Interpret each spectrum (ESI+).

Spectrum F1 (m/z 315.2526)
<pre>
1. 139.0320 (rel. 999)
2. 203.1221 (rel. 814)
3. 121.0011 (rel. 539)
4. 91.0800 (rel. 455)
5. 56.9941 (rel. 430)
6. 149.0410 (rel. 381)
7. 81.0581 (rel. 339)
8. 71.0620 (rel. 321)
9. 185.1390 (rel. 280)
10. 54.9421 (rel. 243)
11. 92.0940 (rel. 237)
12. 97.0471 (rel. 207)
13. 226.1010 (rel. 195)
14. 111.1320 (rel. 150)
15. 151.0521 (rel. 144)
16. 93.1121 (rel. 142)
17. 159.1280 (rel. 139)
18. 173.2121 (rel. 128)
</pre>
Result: Ion formula C18H35O4+; adduct and structure open. This scan alone may not settle the call. Much of the strong signal is not assigned to this ion. tR 1919 s.

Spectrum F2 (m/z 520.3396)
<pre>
1. 184.0370 (rel. 999) "C4H11NO5P+"
2. 104.0161 (rel. 611)
3. 102.0950 (rel. 123)
4. 502.3490 (rel. 115)
5. 264.2751 (rel. 63)
6. 383.3130 (rel. 59) "C23H43O4+ (C3H8NO3P lost)"
7. 86.1200 (rel. 57)
8. 159.0160 (rel. 47)
9. 266.0180 (rel. 47)
</pre>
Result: C26H51NO7P+; most likely C26H50NO7P as [M+H]+. No structure assigned. Class: Glycerophospholipids. This scan alone may not settle the call. tR 1919 s.

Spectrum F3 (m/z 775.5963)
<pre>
1. 184.1010 (rel. 999)
2. 593.5610 (rel. 521) "C37H73N2O3+ (C5H11O5P lost)"
3. 652.6301 (rel. 403)
4. 717.5520 (rel. 340) "C39H78N2O7P+ (C3H6O lost)"
5. 146.9510 (rel. 309)
6. 571.6151 (rel. 202) "C41H79+"
7. 86.1171 (rel. 163)
8. 316.3430 (rel. 95)
9. 185.0260 (rel. 82)
10. 592.5450 (rel. 79) "C41H70NO+ (CH14NO7P lost)"
11. 385.2260 (rel. 68)
12. 315.2500 (rel. 68)
13. 570.5110 (rel. 41)
</pre>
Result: Probably PC 34:2, C42H80NO8P, as [M+NH4]+. tR 1919 s.

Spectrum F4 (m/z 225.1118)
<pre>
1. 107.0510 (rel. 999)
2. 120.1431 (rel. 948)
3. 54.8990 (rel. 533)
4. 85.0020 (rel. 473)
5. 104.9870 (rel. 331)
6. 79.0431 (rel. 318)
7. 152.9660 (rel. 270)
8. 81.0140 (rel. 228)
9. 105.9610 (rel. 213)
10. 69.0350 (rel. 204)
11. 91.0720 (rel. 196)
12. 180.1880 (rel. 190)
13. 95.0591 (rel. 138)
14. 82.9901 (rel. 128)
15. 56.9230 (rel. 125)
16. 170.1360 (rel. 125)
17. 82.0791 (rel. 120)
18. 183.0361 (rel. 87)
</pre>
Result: Ion formula C12H17O4+; adduct and structure open. This scan alone may not settle the call. Much of the strong signal is not assigned to this ion. tR 1919 s.

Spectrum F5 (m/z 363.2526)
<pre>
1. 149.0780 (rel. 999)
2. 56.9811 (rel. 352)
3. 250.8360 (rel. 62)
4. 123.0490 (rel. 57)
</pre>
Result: Ion formula probably C22H35O4+. This scan alone may not settle the call. Much of the strong signal is not assigned to this ion. tR 1919 s.

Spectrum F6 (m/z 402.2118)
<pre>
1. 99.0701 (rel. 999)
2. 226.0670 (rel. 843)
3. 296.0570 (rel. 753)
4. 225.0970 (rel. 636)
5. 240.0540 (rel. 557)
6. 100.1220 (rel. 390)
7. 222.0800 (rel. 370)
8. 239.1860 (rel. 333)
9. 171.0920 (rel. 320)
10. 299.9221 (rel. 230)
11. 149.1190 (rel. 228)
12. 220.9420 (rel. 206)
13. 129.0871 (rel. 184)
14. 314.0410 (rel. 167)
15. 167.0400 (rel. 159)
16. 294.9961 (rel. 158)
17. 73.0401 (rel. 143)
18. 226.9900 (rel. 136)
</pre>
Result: Likely siloxane background ion. This scan alone may not settle the call. tR 1919 s.

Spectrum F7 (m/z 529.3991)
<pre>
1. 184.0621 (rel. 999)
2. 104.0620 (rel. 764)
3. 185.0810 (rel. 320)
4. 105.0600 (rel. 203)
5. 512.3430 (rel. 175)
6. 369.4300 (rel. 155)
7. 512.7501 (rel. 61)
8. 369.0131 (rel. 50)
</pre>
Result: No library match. Ranked ion formulas (unconfirmed): C32H53N2O4+ (score 0.10, explains 40%). tR 1919 s.

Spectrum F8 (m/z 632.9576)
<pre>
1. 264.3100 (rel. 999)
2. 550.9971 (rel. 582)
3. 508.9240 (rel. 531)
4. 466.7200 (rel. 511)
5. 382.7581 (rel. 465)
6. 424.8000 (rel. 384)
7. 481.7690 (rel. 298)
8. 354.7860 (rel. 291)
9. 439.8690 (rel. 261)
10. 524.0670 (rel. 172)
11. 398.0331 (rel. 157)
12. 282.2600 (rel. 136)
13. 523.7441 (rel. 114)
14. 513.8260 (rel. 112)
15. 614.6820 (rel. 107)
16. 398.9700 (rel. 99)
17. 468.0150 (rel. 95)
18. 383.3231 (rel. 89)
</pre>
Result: Likely inorganic or metal-containing ion. tR 1920 s.

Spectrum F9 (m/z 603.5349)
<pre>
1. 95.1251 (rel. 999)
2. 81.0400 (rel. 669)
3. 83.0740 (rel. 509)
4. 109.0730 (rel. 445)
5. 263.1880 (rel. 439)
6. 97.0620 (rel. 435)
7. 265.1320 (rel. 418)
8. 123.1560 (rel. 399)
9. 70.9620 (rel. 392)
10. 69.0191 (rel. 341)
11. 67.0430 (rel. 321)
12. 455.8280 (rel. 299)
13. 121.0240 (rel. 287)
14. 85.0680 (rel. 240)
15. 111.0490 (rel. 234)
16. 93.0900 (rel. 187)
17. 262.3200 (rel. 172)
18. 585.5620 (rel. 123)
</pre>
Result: Ion formula probably C39H71O4+. This scan alone may not settle the call. tR 1920 s.

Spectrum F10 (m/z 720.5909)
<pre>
1. 184.0520 (rel. 999)
2. 597.5571 (rel. 536)
3. 146.9700 (rel. 292)
4. 575.5720 (rel. 159)
5. 184.9810 (rel. 132)
6. 467.4460 (rel. 124) "C30H59O3+"
7. 466.3650 (rel. 45) "C24H53NO5P+"
</pre>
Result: Probably PC O-32:0, C40H82NO7P, as [M+H]+. tR 1920 s.

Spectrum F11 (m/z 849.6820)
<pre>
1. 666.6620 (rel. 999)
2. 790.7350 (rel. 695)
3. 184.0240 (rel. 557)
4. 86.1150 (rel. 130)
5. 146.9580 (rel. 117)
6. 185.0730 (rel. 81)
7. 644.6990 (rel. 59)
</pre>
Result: Ion formula C48H95N2NaO6P+; adduct and structure open. This scan alone may not settle the call. tR 1920 s.

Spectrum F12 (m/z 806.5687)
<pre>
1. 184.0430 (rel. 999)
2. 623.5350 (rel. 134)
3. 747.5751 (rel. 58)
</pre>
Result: Ion formula probably C46H81NO8P+. Class: Glycerophospholipids. tR 1920 s.

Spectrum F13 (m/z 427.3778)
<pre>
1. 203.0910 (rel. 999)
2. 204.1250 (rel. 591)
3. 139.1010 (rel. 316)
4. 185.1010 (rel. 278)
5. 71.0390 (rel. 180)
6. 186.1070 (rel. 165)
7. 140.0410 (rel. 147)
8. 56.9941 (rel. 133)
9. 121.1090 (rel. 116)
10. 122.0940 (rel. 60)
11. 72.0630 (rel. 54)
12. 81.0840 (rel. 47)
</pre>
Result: Ion formula C26H51O4+; adduct and structure open. This scan alone may not settle the call. Much of the strong signal is not assigned to this ion. tR 1920 s.

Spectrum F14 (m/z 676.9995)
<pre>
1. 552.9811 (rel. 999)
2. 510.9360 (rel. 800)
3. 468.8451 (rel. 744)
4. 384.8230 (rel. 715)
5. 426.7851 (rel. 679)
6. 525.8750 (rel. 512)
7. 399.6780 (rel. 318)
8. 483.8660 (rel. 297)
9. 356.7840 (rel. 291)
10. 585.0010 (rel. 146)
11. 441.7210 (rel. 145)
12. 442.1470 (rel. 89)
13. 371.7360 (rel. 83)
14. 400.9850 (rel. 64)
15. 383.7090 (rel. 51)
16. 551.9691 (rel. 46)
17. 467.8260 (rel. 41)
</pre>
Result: Likely inorganic or metal-containing ion. tR 1920 s.

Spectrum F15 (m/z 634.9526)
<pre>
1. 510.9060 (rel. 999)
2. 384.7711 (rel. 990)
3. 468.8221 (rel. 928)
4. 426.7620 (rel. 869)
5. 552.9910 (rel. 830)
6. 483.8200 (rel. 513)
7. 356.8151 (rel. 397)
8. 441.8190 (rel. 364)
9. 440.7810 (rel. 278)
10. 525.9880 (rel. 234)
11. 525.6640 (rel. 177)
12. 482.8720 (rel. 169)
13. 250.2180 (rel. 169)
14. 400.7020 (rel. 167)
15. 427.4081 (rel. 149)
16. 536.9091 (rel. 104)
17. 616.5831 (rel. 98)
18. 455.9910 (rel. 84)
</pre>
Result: Likely inorganic or metal-containing ion. tR 1920 s.

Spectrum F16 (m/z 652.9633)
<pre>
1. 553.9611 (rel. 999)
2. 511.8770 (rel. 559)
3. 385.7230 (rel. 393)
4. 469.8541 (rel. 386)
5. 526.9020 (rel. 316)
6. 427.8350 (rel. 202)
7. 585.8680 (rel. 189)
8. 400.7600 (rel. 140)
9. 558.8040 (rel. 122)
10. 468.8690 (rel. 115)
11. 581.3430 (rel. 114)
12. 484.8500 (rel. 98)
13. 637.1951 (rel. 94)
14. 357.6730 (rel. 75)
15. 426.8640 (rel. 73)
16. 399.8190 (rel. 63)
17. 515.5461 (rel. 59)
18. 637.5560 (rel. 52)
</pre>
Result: Likely inorganic or metal-containing ion. tR 1920 s.

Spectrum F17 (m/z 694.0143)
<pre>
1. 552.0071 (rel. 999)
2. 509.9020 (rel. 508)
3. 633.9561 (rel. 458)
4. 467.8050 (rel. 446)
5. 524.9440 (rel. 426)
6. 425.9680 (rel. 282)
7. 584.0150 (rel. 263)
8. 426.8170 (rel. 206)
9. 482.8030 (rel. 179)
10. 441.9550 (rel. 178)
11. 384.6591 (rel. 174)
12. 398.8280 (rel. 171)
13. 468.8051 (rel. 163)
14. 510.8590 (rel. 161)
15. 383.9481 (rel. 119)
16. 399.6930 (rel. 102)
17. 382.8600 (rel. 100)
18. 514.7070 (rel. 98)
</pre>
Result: Likely inorganic or metal-containing ion. tR 1920 s.

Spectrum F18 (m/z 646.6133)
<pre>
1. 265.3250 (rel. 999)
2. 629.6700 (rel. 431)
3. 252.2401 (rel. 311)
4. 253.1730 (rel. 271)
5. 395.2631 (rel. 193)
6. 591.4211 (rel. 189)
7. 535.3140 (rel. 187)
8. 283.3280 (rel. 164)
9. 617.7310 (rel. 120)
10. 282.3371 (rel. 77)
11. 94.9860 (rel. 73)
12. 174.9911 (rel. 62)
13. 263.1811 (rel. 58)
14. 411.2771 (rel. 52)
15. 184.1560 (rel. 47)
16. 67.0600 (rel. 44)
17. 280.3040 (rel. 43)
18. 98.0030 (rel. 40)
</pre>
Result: Ion formula probably C42H80NO3+. This scan alone may not settle the call. Much of the strong signal is not assigned to this ion. tR 1920 s.

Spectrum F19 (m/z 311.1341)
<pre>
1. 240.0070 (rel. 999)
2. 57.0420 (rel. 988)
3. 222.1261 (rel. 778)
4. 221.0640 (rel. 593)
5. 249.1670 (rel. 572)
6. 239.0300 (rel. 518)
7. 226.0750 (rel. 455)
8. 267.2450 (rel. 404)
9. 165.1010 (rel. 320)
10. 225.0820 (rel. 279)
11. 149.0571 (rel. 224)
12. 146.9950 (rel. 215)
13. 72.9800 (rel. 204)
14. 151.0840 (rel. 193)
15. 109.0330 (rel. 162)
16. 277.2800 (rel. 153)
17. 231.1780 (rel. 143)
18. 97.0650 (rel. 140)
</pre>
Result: Likely siloxane background ion. This scan alone may not settle the call. tR 1921 s.

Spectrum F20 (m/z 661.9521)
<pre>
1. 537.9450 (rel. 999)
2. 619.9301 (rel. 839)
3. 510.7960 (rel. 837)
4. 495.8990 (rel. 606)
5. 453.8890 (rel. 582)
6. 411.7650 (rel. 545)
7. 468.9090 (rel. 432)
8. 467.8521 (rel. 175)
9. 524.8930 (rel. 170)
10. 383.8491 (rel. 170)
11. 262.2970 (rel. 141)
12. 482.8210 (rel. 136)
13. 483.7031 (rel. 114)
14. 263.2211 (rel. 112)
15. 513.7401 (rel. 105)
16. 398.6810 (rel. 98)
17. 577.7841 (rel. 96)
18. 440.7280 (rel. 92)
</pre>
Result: Likely inorganic or metal-containing ion. tR 1921 s.

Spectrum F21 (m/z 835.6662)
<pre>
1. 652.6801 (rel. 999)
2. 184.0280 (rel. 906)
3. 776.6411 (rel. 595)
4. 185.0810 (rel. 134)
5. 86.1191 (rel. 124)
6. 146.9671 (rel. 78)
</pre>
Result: C47H93N2NaO6P+; most likely C47H93N2O6P as [M+Na]+. No structure assigned. Class: Sphingolipids. This scan alone may not settle the call. tR 1921 s.

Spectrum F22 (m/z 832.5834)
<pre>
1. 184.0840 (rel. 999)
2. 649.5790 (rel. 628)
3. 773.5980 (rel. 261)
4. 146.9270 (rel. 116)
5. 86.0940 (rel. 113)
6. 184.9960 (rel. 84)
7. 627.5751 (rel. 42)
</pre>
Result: Ion formula probably C48H83NO8P+. This scan alone may not settle the call. tR 1921 s.

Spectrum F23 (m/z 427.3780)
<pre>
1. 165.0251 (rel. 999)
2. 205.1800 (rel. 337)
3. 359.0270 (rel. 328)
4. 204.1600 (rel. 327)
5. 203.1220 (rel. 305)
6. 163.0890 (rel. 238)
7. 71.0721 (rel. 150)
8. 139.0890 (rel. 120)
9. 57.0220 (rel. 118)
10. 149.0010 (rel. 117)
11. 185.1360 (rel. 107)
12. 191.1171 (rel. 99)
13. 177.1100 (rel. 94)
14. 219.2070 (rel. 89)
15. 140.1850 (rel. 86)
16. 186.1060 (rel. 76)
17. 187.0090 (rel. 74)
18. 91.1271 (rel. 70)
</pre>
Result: Ion formula probably C26H51O4+. Much of the strong signal is not assigned to this ion. tR 1921 s.

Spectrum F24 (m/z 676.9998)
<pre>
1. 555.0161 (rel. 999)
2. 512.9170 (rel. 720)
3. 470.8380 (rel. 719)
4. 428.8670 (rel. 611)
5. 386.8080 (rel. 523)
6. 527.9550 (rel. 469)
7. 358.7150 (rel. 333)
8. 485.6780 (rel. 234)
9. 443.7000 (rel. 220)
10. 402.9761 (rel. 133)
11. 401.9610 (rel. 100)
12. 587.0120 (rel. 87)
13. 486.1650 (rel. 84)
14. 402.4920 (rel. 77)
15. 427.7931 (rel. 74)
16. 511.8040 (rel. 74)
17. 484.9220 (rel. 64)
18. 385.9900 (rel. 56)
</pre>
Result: Likely inorganic or metal-containing ion. tR 1921 s.

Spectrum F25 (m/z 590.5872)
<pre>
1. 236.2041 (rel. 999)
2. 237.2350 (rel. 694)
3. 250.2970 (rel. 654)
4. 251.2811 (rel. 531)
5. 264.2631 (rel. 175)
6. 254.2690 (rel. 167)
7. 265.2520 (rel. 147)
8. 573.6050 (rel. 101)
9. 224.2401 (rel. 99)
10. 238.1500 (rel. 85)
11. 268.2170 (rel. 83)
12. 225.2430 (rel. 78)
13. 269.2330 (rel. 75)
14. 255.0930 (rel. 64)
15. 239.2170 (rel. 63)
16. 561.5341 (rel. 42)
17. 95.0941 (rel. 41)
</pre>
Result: Ion formula probably C39H76NO2+. Much of the strong signal is not assigned to this ion. tR 1921 s.

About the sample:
Organism or sample type: Homo sapiens
Acquired on: Orbitrap Eclipse
Material: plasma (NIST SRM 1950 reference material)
Method: MS/MS in quadrupole linear ion trap
Project: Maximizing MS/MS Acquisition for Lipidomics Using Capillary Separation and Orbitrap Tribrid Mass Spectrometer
Tags: lipidomics, nanoLC, tribrid instrument
